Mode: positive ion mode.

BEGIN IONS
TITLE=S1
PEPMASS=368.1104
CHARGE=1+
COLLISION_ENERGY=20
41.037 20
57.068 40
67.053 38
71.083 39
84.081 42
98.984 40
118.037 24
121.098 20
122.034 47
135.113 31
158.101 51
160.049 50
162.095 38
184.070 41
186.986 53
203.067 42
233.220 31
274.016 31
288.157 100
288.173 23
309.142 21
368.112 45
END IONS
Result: Mass differences fit SO3 to 288.157. Fragments with one fitting formula: 84.081 C5H10N+, 57.068 C4H9+, 41.037 C3H5+. RT 747 s.

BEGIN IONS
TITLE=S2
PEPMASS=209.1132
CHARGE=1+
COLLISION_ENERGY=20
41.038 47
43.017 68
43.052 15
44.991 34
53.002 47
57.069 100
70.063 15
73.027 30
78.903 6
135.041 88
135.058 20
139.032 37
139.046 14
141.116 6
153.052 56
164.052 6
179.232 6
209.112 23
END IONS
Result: Fragment formulas: 57.069 C4H9+, 43.017 C2H3O+, 41.038 C3H5+. Ion formula probably C12H17O3+. RT 748 s.

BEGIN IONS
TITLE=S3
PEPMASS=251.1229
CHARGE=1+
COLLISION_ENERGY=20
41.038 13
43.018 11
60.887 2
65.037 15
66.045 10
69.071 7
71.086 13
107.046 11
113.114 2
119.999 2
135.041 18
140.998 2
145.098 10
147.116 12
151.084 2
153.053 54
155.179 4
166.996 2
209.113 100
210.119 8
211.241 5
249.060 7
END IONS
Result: Ion formula probably C14H19O4+. A better scan would help confirm this. Much of the strong signal is not assigned to this ion. RT 748 s.

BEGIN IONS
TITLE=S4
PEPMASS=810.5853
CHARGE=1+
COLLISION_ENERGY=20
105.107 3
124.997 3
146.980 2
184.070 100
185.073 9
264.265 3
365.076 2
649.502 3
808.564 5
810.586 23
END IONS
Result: Ion C46H85NO8P+, likely [M+H]+ of C46H84NO8P; structure open. Class: Glycerophospholipids. A better scan would help confirm this. RT 748 s.

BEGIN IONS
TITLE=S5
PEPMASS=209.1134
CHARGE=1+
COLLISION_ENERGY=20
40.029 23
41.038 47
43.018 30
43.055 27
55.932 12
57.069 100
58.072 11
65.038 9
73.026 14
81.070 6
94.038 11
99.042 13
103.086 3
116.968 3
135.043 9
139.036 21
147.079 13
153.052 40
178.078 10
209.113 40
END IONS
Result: Ion formula probably C12H17O3+. RT 749 s.

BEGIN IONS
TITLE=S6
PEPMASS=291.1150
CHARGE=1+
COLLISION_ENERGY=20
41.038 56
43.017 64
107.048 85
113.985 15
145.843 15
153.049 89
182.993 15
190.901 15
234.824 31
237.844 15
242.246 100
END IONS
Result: Fragments with one fitting formula: 43.017 C2H3O+, 41.038 C3H5+. RT 749 s.

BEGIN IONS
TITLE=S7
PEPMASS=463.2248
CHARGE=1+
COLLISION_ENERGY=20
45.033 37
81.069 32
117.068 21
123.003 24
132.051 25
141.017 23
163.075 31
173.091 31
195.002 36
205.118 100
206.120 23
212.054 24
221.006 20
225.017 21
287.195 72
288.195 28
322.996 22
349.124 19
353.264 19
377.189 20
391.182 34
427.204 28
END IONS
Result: Mass differences fit 2 H2O to 427.204, C6H8O6 to 287.195. Fragments with one fitting formula: 45.033 C2H5O+. RT 749 s.

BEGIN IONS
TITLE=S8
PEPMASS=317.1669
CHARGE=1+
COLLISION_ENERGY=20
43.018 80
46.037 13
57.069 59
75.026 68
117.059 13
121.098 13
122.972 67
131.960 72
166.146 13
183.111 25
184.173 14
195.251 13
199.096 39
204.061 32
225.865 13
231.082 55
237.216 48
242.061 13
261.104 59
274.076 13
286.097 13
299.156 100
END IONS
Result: Mass differences fit H2O to 299.156, C4H8 to 261.104. Fragments with one fitting formula: 57.069 C4H9+, 43.018 C2H3O+. RT 749 s.

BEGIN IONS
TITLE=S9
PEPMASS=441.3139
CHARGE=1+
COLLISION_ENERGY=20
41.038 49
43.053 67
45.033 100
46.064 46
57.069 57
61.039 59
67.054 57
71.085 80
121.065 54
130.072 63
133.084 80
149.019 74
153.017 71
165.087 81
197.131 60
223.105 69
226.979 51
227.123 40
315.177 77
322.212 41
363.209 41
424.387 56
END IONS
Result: Fragments with one fitting formula: 71.085 C5H11+, 45.033 C2H5O+, 43.053 C3H7+. RT 749 s.

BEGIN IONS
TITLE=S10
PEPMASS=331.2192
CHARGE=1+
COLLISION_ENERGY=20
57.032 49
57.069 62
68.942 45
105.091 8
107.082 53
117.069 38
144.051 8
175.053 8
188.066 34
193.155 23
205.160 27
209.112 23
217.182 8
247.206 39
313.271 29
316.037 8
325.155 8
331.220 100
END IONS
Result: Ranked ion formulas (unconfirmed): C19H32NaO3+, score 0.14. Fragments with one fitting formula: 105.091 C5H13O2+, 57.069 C4H9+, 57.032 C3H5O+. RT 749 s.

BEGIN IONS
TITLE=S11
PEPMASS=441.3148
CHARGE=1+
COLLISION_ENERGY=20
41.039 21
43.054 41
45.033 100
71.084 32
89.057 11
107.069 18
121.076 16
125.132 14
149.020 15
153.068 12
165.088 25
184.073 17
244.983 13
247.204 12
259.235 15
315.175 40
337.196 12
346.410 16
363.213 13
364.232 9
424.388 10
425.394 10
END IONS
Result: Fragments with one fitting formula: 71.084 C5H11+, 45.033 C2H5O+, 43.054 C3H7+. RT 749 s.

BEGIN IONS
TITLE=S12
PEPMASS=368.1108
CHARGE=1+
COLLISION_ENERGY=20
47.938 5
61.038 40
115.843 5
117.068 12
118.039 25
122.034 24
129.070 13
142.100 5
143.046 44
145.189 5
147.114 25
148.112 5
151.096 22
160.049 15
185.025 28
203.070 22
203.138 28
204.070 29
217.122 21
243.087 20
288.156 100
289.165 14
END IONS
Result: Ranked ion formulas (unconfirmed): C12H22N3O8S+, score 0.15. Mass differences fit SO3 to 288.156. RT 750 s.

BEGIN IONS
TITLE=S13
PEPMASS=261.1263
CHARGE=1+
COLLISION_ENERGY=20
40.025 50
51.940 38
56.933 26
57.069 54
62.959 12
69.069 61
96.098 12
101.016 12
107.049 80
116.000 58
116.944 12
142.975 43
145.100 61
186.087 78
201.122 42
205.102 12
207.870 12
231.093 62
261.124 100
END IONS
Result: Fragments with one fitting formula: 69.069 C5H9+, 57.069 C4H9+. RT 750 s.

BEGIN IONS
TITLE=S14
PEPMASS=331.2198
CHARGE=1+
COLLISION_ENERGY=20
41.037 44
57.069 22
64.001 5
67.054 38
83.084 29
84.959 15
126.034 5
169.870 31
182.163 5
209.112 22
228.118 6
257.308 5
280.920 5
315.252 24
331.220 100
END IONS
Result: Fragments with one fitting formula: 83.084 C6H11+, 57.069 C4H9+, 41.037 C3H5+. RT 750 s.

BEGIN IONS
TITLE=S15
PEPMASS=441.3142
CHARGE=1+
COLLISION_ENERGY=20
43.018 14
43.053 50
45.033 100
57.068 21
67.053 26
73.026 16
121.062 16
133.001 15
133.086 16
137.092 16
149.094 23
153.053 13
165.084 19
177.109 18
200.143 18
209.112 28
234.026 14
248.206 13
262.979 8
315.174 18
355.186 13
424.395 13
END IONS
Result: Fragments with one fitting formula: 57.068 C4H9+, 45.033 C2H5O+, 43.053 C3H7+. RT 750 s.

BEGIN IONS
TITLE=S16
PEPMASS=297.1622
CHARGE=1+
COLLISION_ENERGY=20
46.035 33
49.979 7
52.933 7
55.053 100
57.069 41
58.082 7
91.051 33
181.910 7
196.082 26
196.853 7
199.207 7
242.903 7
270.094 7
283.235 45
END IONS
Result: Fragments with one fitting formula: 57.069 C4H9+, 55.053 C4H7+. RT 750 s.

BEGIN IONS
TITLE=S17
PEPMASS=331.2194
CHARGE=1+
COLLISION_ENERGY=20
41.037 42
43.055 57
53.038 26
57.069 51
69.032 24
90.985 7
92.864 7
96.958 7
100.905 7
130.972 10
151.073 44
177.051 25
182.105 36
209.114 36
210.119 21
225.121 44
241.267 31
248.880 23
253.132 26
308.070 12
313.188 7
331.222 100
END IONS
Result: Ranked ion formulas (unconfirmed): C16H31N2O5+, score 0.34; C19H32NaO3+, score 0.10. Fragments with one fitting formula: 57.069 C4H9+, 43.055 C3H7+, 41.037 C3H5+. RT 750 s.

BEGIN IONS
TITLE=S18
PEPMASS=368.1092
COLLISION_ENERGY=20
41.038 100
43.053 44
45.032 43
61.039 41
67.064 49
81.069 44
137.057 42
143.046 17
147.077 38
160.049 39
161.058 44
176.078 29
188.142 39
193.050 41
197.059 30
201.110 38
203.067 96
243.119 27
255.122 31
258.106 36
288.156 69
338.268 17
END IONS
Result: Ranked ion formulas (unconfirmed): C12H22N3O8S+, score 0.10. Mass differences fit SO3 to 288.156. Fragments with one fitting formula: 45.032 C2H5O+, 43.053 C3H7+, 41.038 C3H5+. RT 751 s.

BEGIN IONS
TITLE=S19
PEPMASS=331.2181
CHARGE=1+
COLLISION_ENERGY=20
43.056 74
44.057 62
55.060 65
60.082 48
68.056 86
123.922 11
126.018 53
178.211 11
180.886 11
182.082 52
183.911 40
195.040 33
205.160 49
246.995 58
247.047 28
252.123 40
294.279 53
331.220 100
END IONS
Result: Fragments with one fitting formula: 60.082 C3H10N+, 43.056 C3H7+. RT 751 s.

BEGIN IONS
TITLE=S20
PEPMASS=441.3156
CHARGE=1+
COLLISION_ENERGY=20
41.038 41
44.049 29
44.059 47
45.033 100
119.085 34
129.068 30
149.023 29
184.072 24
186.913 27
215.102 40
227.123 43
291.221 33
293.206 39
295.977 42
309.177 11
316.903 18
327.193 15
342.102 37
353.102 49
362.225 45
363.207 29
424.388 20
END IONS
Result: Fragments with one fitting formula: 45.033 C2H5O+, 44.049 C2H6N+, 41.038 C3H5+. RT 751 s.

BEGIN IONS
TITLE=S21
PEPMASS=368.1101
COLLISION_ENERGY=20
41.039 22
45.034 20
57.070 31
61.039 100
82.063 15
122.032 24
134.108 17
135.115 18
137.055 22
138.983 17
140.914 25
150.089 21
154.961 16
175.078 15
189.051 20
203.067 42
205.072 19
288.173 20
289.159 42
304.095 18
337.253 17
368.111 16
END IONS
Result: Mass differences fit CH2O2 + H2O to 304.095. Fragments with one fitting formula: 57.070 C4H9+, 45.034 C2H5O+, 41.039 C3H5+. RT 751 s.

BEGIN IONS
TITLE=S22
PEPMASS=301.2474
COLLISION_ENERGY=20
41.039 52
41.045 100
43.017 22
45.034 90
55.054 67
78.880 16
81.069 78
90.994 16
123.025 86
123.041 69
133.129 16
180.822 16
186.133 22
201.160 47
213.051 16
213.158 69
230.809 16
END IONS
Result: Ion formula probably C21H33O+. A better scan would help confirm this. Much of the strong signal is not assigned to this ion. RT 752 s.

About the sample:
Organism or sample type: Homo sapiens
MS platform: Bruker TIMS tof MS
Preparation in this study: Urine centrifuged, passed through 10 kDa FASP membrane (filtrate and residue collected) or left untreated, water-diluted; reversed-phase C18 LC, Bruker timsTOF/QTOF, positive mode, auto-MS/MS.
Run details: extract: untreated raw urine; material: urine; sample source: Urine; chromatography: Reversed phase; Bruker Intensity Solo 1.8 C18-2 (2.1 × 100 mm 1.8 μm 90 Å); factor: Metabolite peak Area
Project: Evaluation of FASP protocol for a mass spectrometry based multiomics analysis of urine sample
